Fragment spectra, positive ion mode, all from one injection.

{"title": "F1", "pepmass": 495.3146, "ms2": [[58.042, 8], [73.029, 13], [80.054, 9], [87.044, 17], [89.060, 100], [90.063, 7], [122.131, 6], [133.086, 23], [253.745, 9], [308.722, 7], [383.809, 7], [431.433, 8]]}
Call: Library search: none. Formula candidates: C24H47O10+ (57% of fragment height). By mass alone: 133.086 C6H13O3+, 89.060 C4H9O2+, 87.044 C4H7O2+, 73.029 C3H5O2+. tR 3.5 min.

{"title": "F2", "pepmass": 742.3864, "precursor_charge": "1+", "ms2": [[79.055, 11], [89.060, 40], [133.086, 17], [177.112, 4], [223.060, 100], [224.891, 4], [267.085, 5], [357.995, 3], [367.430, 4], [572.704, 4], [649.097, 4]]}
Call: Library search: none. No confident formula. By mass alone: 133.086 C6H13O3+, 89.060 C4H9O2+, 79.055 C6H7+. tR 4.2 min.

{"title": "F3", "pepmass": 365.1705, "precursor_charge": "1+", "ms2": [[146.982, 38, "C2H5NaO4P+"], [164.992, 9, "C2H7NaO5P+"], [175.987, 3], [203.044, 4, "C6H13NaO4P+ loss of C8H18O3"], [245.838, 3], [247.070, 21, "C8H17NaO5P+ loss of C6H14O2"], [265.081, 31, "C8H19NaO6P+ loss of C6H12O"], [321.143, 4], [365.170, 100, "precursor"]]}
Call: [M+Na]+ of C14H31O7P, probably bis(2-butoxyethyl) 2-hydroxyethyl phosphate, CCCCOCCOP(=O)(OCCO)OCCOCCCC. Likely class: Organic phosphoric acids and derivatives. Estimated probability 0.74. tR 4.7 min.
Ranked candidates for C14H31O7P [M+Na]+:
  bis(2-butoxyethyl) 2-hydroxyethyl phosphate, CCCCOCCOP(=O)(OCCO)OCCOCCCC: 0.74
  not listed: 0.26

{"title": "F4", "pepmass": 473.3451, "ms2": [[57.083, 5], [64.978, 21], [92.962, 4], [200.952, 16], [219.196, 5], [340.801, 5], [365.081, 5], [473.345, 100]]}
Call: Ion formula C24H50NaO7+; adduct and structure open. Another ion of the same compound would help confirm this. tR 6.5 min.

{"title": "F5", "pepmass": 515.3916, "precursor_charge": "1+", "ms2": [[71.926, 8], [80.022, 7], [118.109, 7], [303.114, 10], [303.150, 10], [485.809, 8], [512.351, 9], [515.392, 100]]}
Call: Ion formula C27H56NaO7+; adduct and structure open. Another ion of the same compound would help confirm this. tR 8.2 min.

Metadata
Source given for the study: environmental samples
Acquired on: Q Exactive
Method: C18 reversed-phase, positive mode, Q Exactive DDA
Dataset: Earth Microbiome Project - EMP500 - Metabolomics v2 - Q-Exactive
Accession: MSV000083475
